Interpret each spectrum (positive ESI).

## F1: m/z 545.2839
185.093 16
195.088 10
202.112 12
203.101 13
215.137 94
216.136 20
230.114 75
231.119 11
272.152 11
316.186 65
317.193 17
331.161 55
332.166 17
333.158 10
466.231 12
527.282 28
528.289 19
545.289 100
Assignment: Ion C23H41N6O9+, likely [M+H]+ of C23H40N6O9; structure open. A better scan would help confirm this. It comes off at 128 s.
Structure candidates for C23H40N6O9 [M+H]+, most likely first: CC(C)C(NC(=O)C1CCCN1C(=O)C(NC(=O)C(CCC(N)=O)NC(=O)C(N)C(C)O)C(C)O)C(=O)O (in silico) 0.14; none of these 0.86
Peak formulas, by exact mass: 185.093 C8H13N2O3+; 216.136 C9H18N3O3+; 230.114 C9H16N3O4+; 317.193 C12H25N6O4+; 331.161 C13H23N4O6+; 466.231 C21H32N5O7+ (loss of C2H9NO2); 527.282 C23H39N6O8+ (loss of H2O); 545.289 precursor

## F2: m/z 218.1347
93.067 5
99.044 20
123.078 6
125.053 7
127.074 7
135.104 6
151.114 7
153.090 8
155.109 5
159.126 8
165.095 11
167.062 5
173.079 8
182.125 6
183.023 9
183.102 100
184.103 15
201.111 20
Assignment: Ion C10H20NO4+, likely [M+NH4]+ of C10H16O4; structure open. A better scan would help confirm this. It comes off at 133 s.
Structure candidates for C10H16O4 [M+NH4]+, most likely first: 6,9-dioxo-decanoic acid, CC(=O)CCC(=O)CCCCC(=O)O 0.26; 2-[1-(carboxymethyl)cyclohexyl]acetic acid, O=C(O)CC1(CC(=O)O)CCCCC1 0.04; none of these 0.70
Peak formulas, by exact mass: 99.044 C5H7O2+; 153.090 C9H13O2+ (loss of CH7NO2); 155.109 C9H15O2+ (loss of CH5NO2); 183.102 C10H15O3+ (loss of H2O + NH3); 201.111 C10H17O4+ (loss of NH3)

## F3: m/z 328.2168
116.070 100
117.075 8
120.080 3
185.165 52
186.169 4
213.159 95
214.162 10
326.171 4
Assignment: Tentatively Ile-Val-Pro, CCC(C)C(N)C(=O)NC(C(=O)N1CCCC1C(=O)O)C(C)C or a related isomer (C16H29N3O4, [M+H]+). Class: Carboxylic acids and derivatives. It comes off at 141 s.
Structure candidates for C16H29N3O4 [M+H]+, most likely first: Val-Leu-Pro, CC(C)CC(NC(=O)C(N)C(C)C)C(=O)N1CCCC1C(=O)O 0.29; Val-Ile-Pro, CCC(C)C(NC(=O)C(N)C(C)C)C(=O)N1CCCC1C(=O)O 0.14; Ile-Val-Pro, CCC(C)C(N)C(=O)NC(C(=O)N1CCCC1C(=O)O)C(C)C 0.06; Leu-Val-Pro, CC(C)CC(N)C(=O)NC(C(=O)N1CCCC1C(=O)O)C(C)C 0.05; none of these 0.46
Peak formulas, by exact mass: 116.070 C5H10NO2+; 185.165 C10H21N2O+; 213.159 C11H21N2O2+

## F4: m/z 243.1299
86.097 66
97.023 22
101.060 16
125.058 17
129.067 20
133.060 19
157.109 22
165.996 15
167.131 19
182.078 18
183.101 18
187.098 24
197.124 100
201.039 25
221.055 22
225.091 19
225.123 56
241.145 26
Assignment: Low-mass fragments fit 86.097 C5H12N+. No formula scored well. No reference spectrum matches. It comes off at 142 s.

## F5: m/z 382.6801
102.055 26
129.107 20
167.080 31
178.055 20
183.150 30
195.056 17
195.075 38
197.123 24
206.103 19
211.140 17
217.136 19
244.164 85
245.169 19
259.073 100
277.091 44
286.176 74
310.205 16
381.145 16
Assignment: Low-mass fragments fit 102.055 C4H8NO2+. No formula scored well. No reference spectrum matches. It comes off at 144 s.

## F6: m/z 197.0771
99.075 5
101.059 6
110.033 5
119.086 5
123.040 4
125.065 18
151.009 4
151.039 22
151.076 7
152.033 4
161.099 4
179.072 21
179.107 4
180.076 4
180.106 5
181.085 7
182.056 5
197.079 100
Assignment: Best ion formula, uncertain: C8H14NaO4+. This spectrum alone may not be enough to confirm it. It comes off at 147 s.

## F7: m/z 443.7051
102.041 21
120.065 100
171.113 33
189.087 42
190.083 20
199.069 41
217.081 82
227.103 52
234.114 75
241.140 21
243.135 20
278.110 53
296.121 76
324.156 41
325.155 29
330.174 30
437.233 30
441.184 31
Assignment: Low-mass fragments fit 120.065 C4H10NO3+. No formula scored well. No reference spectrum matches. It comes off at 153 s.

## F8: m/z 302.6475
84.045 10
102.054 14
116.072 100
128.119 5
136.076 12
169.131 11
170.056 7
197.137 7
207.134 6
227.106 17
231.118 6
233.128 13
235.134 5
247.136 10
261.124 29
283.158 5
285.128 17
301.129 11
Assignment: Low-mass fragments fit 84.045 C4H6NO+. No formula scored well. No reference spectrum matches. It comes off at 159 s.

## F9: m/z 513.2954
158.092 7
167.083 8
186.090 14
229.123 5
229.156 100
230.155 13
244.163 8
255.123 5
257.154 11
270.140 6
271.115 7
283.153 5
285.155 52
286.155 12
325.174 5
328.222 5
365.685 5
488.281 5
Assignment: Best ion formula, uncertain: C23H41N6O7+. A better scan would help confirm this. It comes off at 166 s.
Peak formulas, by exact mass: 167.083 C8H11N2O2+; 229.123 C15H17O2+; 229.156 C11H21N2O3+; 230.155 C15H20NO+; 257.154 C17H21O2+; 270.140 C7H20N5O6+

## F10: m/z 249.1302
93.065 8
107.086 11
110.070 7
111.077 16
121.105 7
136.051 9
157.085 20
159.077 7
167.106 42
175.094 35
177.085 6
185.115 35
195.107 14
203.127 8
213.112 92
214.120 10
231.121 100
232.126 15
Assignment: Precursor loses H2O to 231.121, 2 H2O to 213.112, CH2O2 + H2O to 185.115. Formula candidates: C11H21O6+ (score 0.91, explains 51%). The first would be C11H20O6 as [M+H]+. If C11H21O6+: fragments: 231.121 C11H19O5+, 213.112 C11H17O4+, 203.127 C10H19O4+, 167.106 C10H15O2+, 157.085 C8H13O3+, 107.086 C8H11+. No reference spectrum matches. It comes off at 167 s.

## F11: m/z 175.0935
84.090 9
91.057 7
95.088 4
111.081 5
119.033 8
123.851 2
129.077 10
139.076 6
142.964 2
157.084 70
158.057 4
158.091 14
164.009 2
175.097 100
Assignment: The ion is C8H15O4+. A better scan would help confirm this. It comes off at 170 s.

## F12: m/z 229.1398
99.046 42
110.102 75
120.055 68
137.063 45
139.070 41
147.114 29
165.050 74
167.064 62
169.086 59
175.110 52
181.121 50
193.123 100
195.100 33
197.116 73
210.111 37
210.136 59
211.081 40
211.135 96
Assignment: Precursor loses CH4O to 197.116, 3 H2O to 175.110. No formula scored well. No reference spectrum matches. It comes off at 200 s.

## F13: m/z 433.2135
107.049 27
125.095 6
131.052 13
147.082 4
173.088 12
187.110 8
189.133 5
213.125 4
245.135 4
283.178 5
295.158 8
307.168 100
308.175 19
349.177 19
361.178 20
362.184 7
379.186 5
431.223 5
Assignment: Formula candidates: C23H33N2O4S+ (score 0.11, explains 92%). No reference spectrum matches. It comes off at 226 s.

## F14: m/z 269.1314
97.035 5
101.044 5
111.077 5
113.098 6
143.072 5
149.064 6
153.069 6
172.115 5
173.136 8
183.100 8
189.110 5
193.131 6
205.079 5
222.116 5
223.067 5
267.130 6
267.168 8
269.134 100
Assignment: Low-mass fragments fit 113.098 C7H13O+. No formula scored well. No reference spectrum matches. It comes off at 231 s.

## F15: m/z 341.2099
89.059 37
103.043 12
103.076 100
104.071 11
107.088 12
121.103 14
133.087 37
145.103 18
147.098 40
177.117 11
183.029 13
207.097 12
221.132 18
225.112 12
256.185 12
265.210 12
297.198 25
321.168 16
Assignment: Low-mass fragments fit 121.103 C9H13+, 104.071 C4H10NO2+, 89.059 C4H9O2+. No formula scored well. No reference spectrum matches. It comes off at 238 s.

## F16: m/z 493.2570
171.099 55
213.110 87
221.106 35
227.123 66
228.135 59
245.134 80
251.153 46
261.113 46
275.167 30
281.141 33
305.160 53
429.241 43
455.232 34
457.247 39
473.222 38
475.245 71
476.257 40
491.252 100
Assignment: No formula scored well. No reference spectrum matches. It comes off at 241 s.

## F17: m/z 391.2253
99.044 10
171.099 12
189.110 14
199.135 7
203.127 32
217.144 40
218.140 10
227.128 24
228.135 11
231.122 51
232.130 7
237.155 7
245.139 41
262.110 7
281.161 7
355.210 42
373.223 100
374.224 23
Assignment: Tentatively Lubiprostone, CCCCC(F)(F)C1(O)CCC2C(CC(=O)C2CCCCCCC(=O)O)O1 (C20H32F2O5, [M+H]+). It comes off at 244 s.
Peak formulas, by exact mass: 99.044 C5H7O2+; 171.099 C10H13F2+; 189.110 C10H15F2O+; 199.135 C11H19O3+; 203.127 C10H19O4+; 217.144 C11H21O4+; 245.139 C12H21O5+; 355.210 C20H29F2O3+ (loss of 2 H2O); 373.223 C20H31F2O4+ (loss of H2O)

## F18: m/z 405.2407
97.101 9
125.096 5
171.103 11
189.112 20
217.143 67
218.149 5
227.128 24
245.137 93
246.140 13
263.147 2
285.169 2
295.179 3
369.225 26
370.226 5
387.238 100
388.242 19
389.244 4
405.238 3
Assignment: Best ion formula, uncertain: C20H37O8+. It comes off at 256 s.
Peak formulas, by exact mass: 97.101 C7H13+; 125.096 C8H13O+; 171.103 C9H15O3+; 189.112 C9H17O4+; 217.143 C11H21O4+; 227.128 C12H19O4+; 245.137 C12H21O5+; 369.225 C20H33O6+ (loss of 2 H2O); 387.238 C20H35O7+ (loss of H2O)

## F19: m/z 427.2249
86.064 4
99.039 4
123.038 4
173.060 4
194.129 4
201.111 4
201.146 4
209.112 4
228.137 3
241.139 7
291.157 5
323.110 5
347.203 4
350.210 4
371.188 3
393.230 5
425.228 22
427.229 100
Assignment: Best ion formula, uncertain: C20H36NaO8+. Another ion of the same compound would help confirm this. It comes off at 260 s.

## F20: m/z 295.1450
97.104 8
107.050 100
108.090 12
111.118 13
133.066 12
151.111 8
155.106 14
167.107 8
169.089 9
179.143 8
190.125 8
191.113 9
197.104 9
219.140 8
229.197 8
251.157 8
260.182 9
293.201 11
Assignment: Low-mass fragments fit 111.118 C8H15+. Formula candidates: C15H23N2O2S+ (score 0.13, explains 60%). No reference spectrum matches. It comes off at 272 s.

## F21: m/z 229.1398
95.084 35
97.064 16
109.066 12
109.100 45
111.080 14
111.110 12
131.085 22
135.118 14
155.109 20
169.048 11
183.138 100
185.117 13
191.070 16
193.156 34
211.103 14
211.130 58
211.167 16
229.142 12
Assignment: Precursor loses H2O to 211.130, CH2O2 to 183.138. Low-mass fragments fit 135.118 C10H15+. No formula scored well. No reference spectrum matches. It comes off at 279 s.

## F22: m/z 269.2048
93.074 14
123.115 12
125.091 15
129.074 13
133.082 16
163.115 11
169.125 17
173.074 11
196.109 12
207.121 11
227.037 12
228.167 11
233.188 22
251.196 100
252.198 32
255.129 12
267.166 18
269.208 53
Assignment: Precursor loses H2O to 251.196, 2 H2O to 233.188. No formula scored well. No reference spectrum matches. It comes off at 281 s.

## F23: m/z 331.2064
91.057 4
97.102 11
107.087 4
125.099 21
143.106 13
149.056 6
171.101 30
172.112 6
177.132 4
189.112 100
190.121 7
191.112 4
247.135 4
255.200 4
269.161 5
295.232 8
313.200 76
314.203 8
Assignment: Precursor loses H2O to 313.200. Low-mass fragments fit 97.102 C7H13+. Formula candidates: C17H31O6+ (score 0.17, explains 56%). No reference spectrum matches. It comes off at 290 s.

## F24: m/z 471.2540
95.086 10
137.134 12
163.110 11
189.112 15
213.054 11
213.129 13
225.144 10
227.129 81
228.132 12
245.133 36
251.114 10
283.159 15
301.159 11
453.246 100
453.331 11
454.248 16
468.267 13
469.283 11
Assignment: Precursor loses H2O to 453.246. Low-mass fragments fit 137.134 C10H17+, 95.086 C7H11+. No formula scored well. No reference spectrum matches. It comes off at 292 s.

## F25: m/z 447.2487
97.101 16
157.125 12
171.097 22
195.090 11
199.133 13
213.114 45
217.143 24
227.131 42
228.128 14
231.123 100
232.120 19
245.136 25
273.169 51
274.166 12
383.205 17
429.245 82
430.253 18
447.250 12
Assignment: Precursor loses H2O to 429.245. Low-mass fragments fit 97.101 C7H13+. No formula scored well. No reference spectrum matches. It comes off at 302 s.

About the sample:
Species: Mus musculus
Mass spectrometer: maXis
Preparation in this study: Mouse samples and SA113 culture extracts (EtOAc/CHCl3 or MeOH) analysed by LC-MS on a maXis qTOF instrument.
Study design: Mice with atopic dermatitis model samples grouped G1 to G4 were analysed by LC-MS, alongside cultures of Staphylococcus aureus SA113 extracted with different solvents. Blanks and a standard mix were run for quality control.
Sample metadata: group: G3
Study: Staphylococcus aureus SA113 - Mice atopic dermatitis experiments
